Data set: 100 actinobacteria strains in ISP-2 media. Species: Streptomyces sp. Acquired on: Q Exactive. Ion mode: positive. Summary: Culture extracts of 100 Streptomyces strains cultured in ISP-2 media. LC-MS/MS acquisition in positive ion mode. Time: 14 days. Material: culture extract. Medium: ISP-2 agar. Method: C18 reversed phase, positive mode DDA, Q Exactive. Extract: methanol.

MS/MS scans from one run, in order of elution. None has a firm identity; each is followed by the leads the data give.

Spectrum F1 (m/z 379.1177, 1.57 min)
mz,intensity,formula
104.0531,359,C4H10NS+
118.0501,53,C4H8NO3+
122.0603,106,C7H8NO+
129.1024,79,
130.0502,479,C5H8NO3+
131.0165,47,C5H7O2S+
133.0320,127,C5H9O2S+
136.0760,47,C8H10NO+
138.0552,106,C7H8NO2+
150.0587,546,C5H12NO2S+
166.0502,162,C8H8NO3+
168.0659,270,C8H10NO3+
169.1339,250,C9H17N2O+
170.0638,159,C8H12NOS+
184.0608,147,C8H10NO4+ loss of C6H13NO4S
197.1288,78,C10H17N2O2+ loss of C4H6O6S
198.0587,45,C9H12NO2S+ loss of C5H11NO6
212.0559,227,C9H10NO5+ loss of C5H13NO3S
216.0694,999,C9H14NO3S+ loss of C5H9NO5
217.0731,61,
230.0664,124,C9H12NO6+ loss of C5H11NO2S
249.0992,55,
279.1016,85,C10H19N2O5S+ loss of C4H4O3
285.1088,77,C12H17N2O6+ loss of C2H6O2S
297.0536,175,C12H13N2O5S+ loss of C2H10O3
315.0646,124,C12H15N2O6S+ loss of C2H8O2
328.6905,63,
333.1032,95,
338.0809,99,
ID: Best ion formula, uncertain: C14H23N2O8S+. Likely class: Carboxylic acids and derivatives. Confidence 0.58.

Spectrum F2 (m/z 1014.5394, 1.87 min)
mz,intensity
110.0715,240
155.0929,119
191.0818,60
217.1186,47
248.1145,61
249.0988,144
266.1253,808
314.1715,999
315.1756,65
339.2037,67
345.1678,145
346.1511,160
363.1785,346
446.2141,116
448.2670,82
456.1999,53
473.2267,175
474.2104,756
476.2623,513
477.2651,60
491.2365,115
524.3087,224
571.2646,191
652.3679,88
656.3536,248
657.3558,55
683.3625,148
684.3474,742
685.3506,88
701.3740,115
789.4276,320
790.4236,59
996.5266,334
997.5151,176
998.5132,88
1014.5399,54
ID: Precursor loses NH3 to 997.5151, H2O to 996.5266. No formula scored well. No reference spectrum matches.

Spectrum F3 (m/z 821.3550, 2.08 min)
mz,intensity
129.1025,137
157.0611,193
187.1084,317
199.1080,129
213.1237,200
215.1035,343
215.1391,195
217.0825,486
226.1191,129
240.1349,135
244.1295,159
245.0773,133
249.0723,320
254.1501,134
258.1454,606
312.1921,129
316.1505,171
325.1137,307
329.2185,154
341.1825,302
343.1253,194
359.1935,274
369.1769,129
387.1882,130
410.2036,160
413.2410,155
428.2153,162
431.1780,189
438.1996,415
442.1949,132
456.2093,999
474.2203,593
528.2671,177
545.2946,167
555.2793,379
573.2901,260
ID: No formula scored well. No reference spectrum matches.

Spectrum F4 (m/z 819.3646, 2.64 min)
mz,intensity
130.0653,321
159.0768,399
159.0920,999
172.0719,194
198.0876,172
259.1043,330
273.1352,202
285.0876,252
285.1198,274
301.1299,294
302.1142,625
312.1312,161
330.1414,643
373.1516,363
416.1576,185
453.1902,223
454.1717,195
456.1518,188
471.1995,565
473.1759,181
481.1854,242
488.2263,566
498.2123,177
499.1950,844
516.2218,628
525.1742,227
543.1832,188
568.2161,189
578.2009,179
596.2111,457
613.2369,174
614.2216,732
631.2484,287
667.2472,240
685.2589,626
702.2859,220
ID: By mass alone: 159.0920 C10H11N2+, 130.0653 C9H8N+. No formula scored well. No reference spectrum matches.

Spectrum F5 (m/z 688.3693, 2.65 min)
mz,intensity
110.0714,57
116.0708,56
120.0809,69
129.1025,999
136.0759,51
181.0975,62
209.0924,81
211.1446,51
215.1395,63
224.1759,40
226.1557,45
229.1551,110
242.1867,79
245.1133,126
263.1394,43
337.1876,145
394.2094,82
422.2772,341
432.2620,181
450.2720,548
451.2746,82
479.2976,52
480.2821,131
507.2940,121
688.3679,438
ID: By mass alone: 136.0759 C8H10NO+, 116.0708 C5H10NO2+. No formula scored well. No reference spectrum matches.

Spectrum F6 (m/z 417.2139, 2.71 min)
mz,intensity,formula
116.0708,181,C5H10NO2+
120.0810,229,
127.0868,243,C6H11N2O+
129.1024,40,
155.0818,488,C7H11N2O2+
263.1396,59,C14H19N2O3+ loss of C7H10N2O2
274.1190,73,C14H16N3O3+ loss of C7H13NO2
274.1555,79,C15H20N3O2+ loss of C6H9NO3
302.1503,139,C16H20N3O3+ loss of C5H9NO2
374.1331,111,
382.1014,41,
400.1123,999,
401.1155,135,
ID: Ion C21H29N4O5+, likely [M+H]+ of C21H28N4O5; structure open. Likely class: Polypeptides. Confidence 0.91.
Possible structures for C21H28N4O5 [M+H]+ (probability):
- NCC(=O)N1CCCC1C(=O)NC(Cc1ccccc1)C(=O)N1CCCC1C(=O)O (in silico), p=16%
- none of these, p=84%

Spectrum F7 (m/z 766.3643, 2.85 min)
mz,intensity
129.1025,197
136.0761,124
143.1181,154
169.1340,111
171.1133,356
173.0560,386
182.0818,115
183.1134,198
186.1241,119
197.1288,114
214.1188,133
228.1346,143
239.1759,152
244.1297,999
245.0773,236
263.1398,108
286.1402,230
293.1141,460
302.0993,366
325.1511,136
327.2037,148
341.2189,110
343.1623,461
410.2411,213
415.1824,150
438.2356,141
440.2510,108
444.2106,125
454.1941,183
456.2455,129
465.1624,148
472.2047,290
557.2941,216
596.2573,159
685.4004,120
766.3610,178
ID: By mass alone: 169.1340 C9H17N2O+, 143.1181 C7H15N2O+, 136.0761 C8H10NO+. No formula scored well. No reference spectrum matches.

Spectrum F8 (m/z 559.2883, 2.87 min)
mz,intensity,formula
110.0715,61,C5H8N3+
116.0708,67,C5H10NO2+
120.0810,95,
125.0713,111,C6H9N2O+
129.1024,222,
130.0654,102,C9H8N+
159.0920,782,C10H11N2+
160.0954,51,
169.1339,48,C9H17N2O+
170.0606,85,C11H8NO+
183.1496,705,C10H19N2O+
184.1530,55,
201.1240,60,
211.1446,599,
215.1395,54,
217.1191,102,
227.0822,97,
229.1552,145,
244.1085,195,
245.1133,79,
256.1451,230,C15H18N3O+
263.1396,54,
284.1400,915,
285.1428,62,
314.1143,145,C16H16N3O4+
331.1407,121,C16H19N4O4+
332.1248,324,C16H18N3O5+
341.1612,191,
349.1512,304,
397.2246,268,C22H29N4O3+ loss of C3H11N2NaO4
428.1936,99,
446.2044,999,
447.2083,145,
454.2458,199,C24H32N5O4+ loss of CH8NNaO3
461.2401,87,C23H33N4O6+ loss of C2H7N2NaO
559.2878,426,precursor
ID: Best ion formula, uncertain: C25H40N6NaO7+. Another ion of the same compound would help confirm this. Confidence 0.54.

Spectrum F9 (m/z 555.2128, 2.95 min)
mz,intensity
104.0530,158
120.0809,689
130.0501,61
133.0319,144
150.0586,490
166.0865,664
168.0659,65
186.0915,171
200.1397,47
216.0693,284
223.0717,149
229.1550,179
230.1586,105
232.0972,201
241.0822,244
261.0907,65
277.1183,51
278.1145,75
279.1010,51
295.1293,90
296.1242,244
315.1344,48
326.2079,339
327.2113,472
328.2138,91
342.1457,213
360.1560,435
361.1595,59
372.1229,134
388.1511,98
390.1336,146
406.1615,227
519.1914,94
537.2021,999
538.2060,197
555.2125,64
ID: Precursor loses H2O to 537.2021. By mass alone: 168.0659 C8H10NO3+, 130.0501 C5H8NO3+. Candidate ion formulas, none certain: C24H35N4O9S+ 0.16. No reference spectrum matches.

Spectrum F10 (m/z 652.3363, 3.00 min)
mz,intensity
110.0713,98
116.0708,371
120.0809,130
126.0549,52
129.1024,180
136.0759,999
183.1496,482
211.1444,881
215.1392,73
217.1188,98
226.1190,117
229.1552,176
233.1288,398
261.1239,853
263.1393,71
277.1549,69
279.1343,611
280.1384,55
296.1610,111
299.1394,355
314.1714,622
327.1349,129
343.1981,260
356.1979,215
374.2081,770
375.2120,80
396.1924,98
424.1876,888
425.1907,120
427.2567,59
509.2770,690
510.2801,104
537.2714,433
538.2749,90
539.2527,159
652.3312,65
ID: By mass alone: 136.0759 C8H10NO+, 116.0708 C5H10NO2+. No formula scored well. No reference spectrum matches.

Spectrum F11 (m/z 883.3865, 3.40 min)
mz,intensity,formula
120.0809,558,
166.0865,999,C9H12NO2+
167.0898,63,
186.0916,56,C12H12NO+
231.1132,125,C13H15N2O2+
232.0972,116,C13H14NO3+
259.1081,43,C14H15N2O3+
277.1187,313,
313.1551,200,C18H21N2O3+
424.1873,671,
425.1705,41,
425.1954,69,
442.1979,352,C23H28N3O6+
443.2020,48,
ID: Best ion formula, uncertain: C46H55N6O12+. Another ion of the same compound would help confirm this. Confidence 0.79.

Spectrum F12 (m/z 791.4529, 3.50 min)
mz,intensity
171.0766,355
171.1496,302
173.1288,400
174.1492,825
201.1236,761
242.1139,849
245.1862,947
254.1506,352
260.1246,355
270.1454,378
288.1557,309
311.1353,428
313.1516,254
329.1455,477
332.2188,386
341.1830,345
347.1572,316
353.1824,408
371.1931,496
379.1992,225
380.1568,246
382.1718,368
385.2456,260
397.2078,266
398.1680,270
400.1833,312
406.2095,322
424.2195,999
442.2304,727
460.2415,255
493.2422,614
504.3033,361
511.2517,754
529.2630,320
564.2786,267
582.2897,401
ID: By mass alone: 174.1492 C9H20NO2+, 171.1496 C9H19N2O+, 171.0766 C7H11N2O3+. No formula scored well. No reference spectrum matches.

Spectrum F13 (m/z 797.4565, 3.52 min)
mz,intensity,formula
120.0809,127,
169.1338,374,C9H17N2O+
197.1287,323,C10H17N2O2+
217.1340,134,C13H17N2O+
226.1190,190,C10H16N3O3+
227.1031,188,
230.1140,62,
242.1503,111,C11H20N3O3+
245.1289,255,C14H17N2O2+
294.1815,104,C15H24N3O3+
314.1865,83,C18H24N3O2+
342.1817,341,C19H24N3O3+
358.2129,160,C20H28N3O3+
413.2552,161,
427.2712,192,
441.2504,250,
453.2142,90,
455.2659,724,
456.2690,89,
472.2919,94,
486.2719,224,
526.3396,273,
527.3448,60,
554.3347,499,
555.3356,158,
566.2977,63,C30H40N5O6+
583.3249,999,
584.3290,140,
601.3360,99,
654.3985,539,
655.4017,106,
682.3937,835,
683.3967,237,
698.3886,606,C35H52N7O8+ loss of C5H9NO
699.3916,132,
797.4572,83,precursor
ID: Ion C40H61N8O9+, likely [M+H]+ of C40H60N8O9; structure open. Confidence 0.82.
Possible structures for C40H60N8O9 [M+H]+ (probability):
- CC(C)CC(NC(=O)C(Cc1ccccc1)NC(=O)C1CCCN1C(=O)C1CCCN1C(=O)C(N)C(C)C)C(=O)NC(CCC(N)=O)C(=O)N1CCCC1C(=O)O, p=12%
- none of these, p=88%

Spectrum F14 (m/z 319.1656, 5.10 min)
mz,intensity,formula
130.0653,416,C9H8N+ loss of C8H15NO4
144.0810,213,C10H10N+ loss of C7H13NO4
146.0602,47,C9H8NO+ loss of C8H15NO3
170.0603,66,C11H8NO+ loss of C6H15NO3
171.0919,262,C11H11N2+ loss of C6H12O4
181.0762,165,
188.0708,307,C11H10NO2+ loss of C6H13NO2
199.0868,105,C12H11N2O+ loss of C5H12O3
200.0708,40,C12H10NO2+ loss of C5H13NO2
217.0975,78,C12H13N2O2+ loss of C5H10O2
255.1495,294,C16H19N2O+ loss of CH2O2 + H2O
273.1601,999,C16H21N2O2+ loss of CH2O2
274.1636,88,
301.1551,66,C17H21N2O3+ loss of H2O
ID: [M+H]+ of C17H22N2O4; a weak lead is 2-[(2-butoxyacetyl)amino]-3-(1H-indol-3-yl)propanoic acid, CCCCOCC(=O)NC(Cc1c[nH]c2ccccc12)C(=O)O or something close to it. Likely class: Carboxylic acids and derivatives. Confidence 0.52.
Possible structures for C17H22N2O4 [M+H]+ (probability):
- 2-[(2-butoxyacetyl)amino]-3-(1H-indol-3-yl)propanoic acid, CCCCOCC(=O)NC(Cc1c[nH]c2ccccc12)C(=O)O, p=18%
- none of these, p=82%

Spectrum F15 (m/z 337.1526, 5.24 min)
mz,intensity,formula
101.0599,142,C5H9O2+
109.0650,102,C7H9O+
111.0443,56,C6H7O2+
113.0597,74,C6H9O2+
115.0756,136,C6H11O2+
121.1014,93,C9H13+
123.0416,56,C5H8NaO2+
123.0806,298,C8H11O+
125.0599,78,C7H9O2+
125.9605,45,
131.0706,42,C6H11O3+
137.0968,50,C9H13O+
157.0764,115,C10H9N2+ loss of C8H13NaO3
165.0916,51,C10H13O2+ loss of C8H9N2NaO
169.0862,70,C9H13O3+ loss of C9H9N2Na
179.1064,43,C11H15O2+ loss of C7H7N2NaO
181.0740,220,C10H10N2Na+ loss of C8H12O3
185.0711,95,C11H9N2O+ loss of C7H13NaO2
193.0842,65,C9H14NaO3+ loss of C9H8N2
203.0920,47,
207.0532,175,C11H8N2NaO+ loss of C7H14O2
210.0355,42,
223.0949,54,
225.0637,120,C11H10N2NaO2+ loss of C7H12O
278.1811,40,
293.1628,999,C17H22N2NaO+ loss of CO2
294.1664,171,
295.1162,151,
295.1527,51,
296.1220,52,
296.1536,44,
297.1606,71,C18H21N2O2+ loss of HNaO
337.1513,780,precursor
ID: Ion C18H22N2NaO3+, likely [M+Na]+ of C18H22N2O3; structure open. Confidence 0.81.

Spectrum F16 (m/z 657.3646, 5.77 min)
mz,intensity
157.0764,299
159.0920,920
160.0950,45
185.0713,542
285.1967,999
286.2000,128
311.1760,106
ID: By mass alone: 159.0920 C10H11N2+, 157.0764 C10H9N2+. No formula scored well. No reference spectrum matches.
